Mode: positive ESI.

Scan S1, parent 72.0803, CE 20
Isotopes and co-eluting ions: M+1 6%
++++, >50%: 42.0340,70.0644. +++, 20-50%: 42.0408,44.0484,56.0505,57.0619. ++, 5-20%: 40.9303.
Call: Likely formula C4H9N ([M+H]+, ion C4H10N+). RT = 134 s

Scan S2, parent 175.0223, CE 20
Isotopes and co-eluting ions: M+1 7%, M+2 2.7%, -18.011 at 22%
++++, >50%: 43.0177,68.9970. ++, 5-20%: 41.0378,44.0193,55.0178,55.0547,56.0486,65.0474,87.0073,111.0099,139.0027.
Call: Best ion formula, uncertain: C6H7O6+. (p = 0.61). RT = 134 s.
Fragment ions: 87.0073: C3H3O3+ loss of C3H4O3 | 68.9970: C3HO2+ | 55.0178: C3H3O+ | 43.0177: C2H3O+ | 41.0378: C3H5+
Ranked candidates for C6H6O6 [M+H]+: 3,4-dihydroxyhexa-2,4-dienedioic acid, O=C(O)C=C(O)C(O)=CC(=O)O, p=0.23 | Aconitic acid, O=C(O)C=C(CC(=O)O)C(=O)O, p=0.10 | 2-acetyloxybut-2-enedioic acid, CC(=O)OC(=CC(=O)O)C(=O)O, p=0.07 | not listed, p=0.60

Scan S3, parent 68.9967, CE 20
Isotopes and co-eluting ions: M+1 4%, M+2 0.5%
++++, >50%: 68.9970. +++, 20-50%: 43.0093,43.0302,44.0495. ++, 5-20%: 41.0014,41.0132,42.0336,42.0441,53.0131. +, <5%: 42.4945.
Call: Best ion formula, uncertain: C3HO2+. May be an in-source fragment. RT = 135 s

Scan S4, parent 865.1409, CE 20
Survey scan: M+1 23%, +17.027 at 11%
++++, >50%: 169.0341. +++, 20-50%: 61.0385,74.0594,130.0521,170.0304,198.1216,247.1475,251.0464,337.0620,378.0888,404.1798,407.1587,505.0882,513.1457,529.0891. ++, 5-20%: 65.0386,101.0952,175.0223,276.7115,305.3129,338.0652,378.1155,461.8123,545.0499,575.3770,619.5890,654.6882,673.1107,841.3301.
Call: Fragments with one fitting formula: 101.0952 C6H13O+, 74.0594 C3H8NO+, 65.0386 C5H5+. RT = 137 s

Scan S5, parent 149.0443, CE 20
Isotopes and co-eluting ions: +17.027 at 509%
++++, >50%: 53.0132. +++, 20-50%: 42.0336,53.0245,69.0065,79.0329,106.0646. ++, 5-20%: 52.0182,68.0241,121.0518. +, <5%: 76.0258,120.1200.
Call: Best ion formula, uncertain: C6H5N4O+. RT = 141 s

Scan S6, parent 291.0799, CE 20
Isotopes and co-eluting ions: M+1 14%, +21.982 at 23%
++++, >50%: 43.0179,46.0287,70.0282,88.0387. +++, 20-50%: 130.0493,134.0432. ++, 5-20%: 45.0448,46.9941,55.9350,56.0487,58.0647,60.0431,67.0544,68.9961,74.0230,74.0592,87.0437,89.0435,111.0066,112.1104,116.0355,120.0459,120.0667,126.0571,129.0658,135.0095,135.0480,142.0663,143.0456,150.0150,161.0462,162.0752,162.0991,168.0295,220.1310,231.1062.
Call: Best ion formula, uncertain: C10H15N2O8+. (p = 0.54). RT = 142 s.
Fragment ions: 162.0752: C6H12NO4+ | 134.0432: C4H8NO4+ | 130.0493: C5H8NO3+ | 129.0658: C5H9N2O2+ | 116.0355: C7H4N2+• | 112.1104: C7H14N+ | 111.0066: C5H3O3+ | 88.0387: C3H6NO2+ | 87.0437: C4H7O2+ | 74.0592: C3H8NO+ | 74.0230: C2H4NO2+ | 70.0282: C3H4NO+ | 68.9961: C3HO2+ | 67.0544: C5H7+ | 60.0431: C2H6NO+ | 58.0647: C3H8N+ | 56.0487: C3H6N+ | 46.0287: CH4NO+ | 43.0179: C2H3O+

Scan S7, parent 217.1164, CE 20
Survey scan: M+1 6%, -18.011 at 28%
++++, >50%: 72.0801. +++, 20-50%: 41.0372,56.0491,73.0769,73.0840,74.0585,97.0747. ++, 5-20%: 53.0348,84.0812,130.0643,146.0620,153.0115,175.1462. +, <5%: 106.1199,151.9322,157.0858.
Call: Best ion formula, uncertain: C9H17N2O4+. (p = 0.57). RT = 142 s.
Fragment ions: 97.0747: C5H9N2+ | 74.0585: C3H8NO+ | 72.0801: C4H10N+ | 56.0491: C3H6N+

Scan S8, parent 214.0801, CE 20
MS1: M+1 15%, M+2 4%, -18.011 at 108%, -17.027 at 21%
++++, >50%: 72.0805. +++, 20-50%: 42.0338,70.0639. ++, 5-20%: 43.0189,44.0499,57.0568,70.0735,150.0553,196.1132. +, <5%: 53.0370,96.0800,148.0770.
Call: Best ion formula, uncertain: C8H12N3O4+. This ion alone may not settle the call. (p = 0.64). RT = 145 s.
Fragment ions: 96.0800: C6H10N+ | 72.0805: C4H10N+ | 70.0639: C4H8N+ | 44.0499: C2H6N+ | 42.0338: C2H4N+

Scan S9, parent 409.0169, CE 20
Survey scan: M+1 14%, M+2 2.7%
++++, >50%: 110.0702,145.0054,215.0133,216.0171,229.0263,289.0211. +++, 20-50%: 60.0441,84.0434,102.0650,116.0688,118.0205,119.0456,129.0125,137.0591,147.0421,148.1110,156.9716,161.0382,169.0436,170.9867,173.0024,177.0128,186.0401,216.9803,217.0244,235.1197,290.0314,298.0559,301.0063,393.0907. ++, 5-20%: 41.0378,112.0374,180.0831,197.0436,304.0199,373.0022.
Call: Fragments with one fitting formula: 148.1110 C10H14N+, 137.0591 C8H9O2+, 110.0702 C5H8N3+, 102.0650 C3H8N3O+, 84.0434 C4H6NO+, 60.0441 C2H6NO+, 41.0378 C3H5+. Possible markers: 110.0702 (histidine immonium), 84.0434 (glutamate or glutamine fragment). RT = 149 s

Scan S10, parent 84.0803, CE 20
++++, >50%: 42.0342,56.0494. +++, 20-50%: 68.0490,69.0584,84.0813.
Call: Best ion formula, uncertain: C5H10N+. (p = 0.89). RT = 152 s.
Fragment ions: 68.0490: C4H6N+ loss of CH4 | 56.0494: C3H6N+ loss of C2H4 | 42.0342: C2H4N+ loss of C3H6
Ranked candidates for C5H9N [M+H]+: Pentanenitrile, CCCCC#N, p=0.25 | 1,2,3,6-Tetrahydropyridine, C1=CCNCC1, p=0.05 | Tetrahydropyridine, C1=CNCCC1, p=0.03 | not listed, p=0.67

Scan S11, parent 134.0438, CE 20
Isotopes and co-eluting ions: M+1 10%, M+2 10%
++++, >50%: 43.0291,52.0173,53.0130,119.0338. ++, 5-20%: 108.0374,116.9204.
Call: Fragments with one fitting formula: 53.0130 C2HN2+. RT = 152 s

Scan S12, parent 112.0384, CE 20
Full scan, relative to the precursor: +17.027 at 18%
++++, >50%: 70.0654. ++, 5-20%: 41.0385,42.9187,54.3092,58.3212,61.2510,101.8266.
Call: Ion formula C5H6NO2+; adduct and structure open. A better scan would help confirm this. Much of the strong signal is not assigned to this ion. RT = 161 s

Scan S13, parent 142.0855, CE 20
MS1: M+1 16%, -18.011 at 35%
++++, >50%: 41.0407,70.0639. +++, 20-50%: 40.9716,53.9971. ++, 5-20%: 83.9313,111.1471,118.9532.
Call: Best ion formula, uncertain: C7H12NO2+. A better scan would help confirm this. (p = 0.71). RT = 166 s.
Fragment ions: 70.0639: C4H8N+ loss of C3H4O2 | 53.9971: C2NO+ loss of C5H12O

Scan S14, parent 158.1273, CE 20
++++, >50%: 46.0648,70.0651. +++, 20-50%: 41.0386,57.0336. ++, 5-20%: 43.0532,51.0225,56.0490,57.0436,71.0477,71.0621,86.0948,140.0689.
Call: Likely formula C7H15N3O ([M+H]+, ion C7H16N3O+). (p = 0.72). RT = 167 s.
Fragment ions: 86.0948: C5H12N+ loss of C2H4N2O | 70.0651: C4H8N+ loss of C3H8N2O | 57.0436: C2H5N2+ | 57.0336: C3H5O+ | 56.0490: C3H6N+ | 51.0225: C4H3+ | 46.0648: C2H8N+ | 43.0532: C3H7+ | 41.0386: C3H5+

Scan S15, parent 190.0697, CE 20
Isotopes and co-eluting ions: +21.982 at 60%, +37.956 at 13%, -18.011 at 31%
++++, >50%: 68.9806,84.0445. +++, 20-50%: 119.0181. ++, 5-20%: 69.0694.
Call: Likely formula C7H11NO5 ([M+H]+, ion C7H12NO5+). A better scan would help confirm this. (p = 0.86). RT = 167 s.
Fragment ions: 84.0445: C4H6NO+ | 69.0694: C5H9+
Ranked candidates for C7H11NO5 [M+H]+: N-acetyl-dl-glutamic acid, CC(=O)NC(CCC(=O)O)C(=O)O, p=0.42 | not listed, p=0.58

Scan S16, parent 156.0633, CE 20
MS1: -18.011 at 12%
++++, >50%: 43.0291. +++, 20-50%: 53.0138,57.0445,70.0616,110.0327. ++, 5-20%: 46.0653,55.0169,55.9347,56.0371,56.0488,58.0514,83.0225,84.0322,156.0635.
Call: Fragments with one fitting formula: 56.0488 C3H6N+, 55.0169 C3H3O+, 46.0653 C2H8N+. RT = 170 s

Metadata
Organism: Homo sapiens
MS platform: Bruker TIMS tof MS
Preparation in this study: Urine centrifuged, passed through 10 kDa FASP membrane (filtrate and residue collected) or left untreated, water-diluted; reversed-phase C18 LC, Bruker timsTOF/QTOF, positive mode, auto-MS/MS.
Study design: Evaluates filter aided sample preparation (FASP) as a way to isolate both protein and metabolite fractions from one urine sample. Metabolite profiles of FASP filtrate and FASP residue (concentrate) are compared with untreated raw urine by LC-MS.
This injection: extract: FASP residue (concentrate); material: urine; chromatography: Reversed phase; Bruker Intensity Solo 1.8 C18-2 (2.1 × 100 mm 1.8 μm 90 Å)
Dataset: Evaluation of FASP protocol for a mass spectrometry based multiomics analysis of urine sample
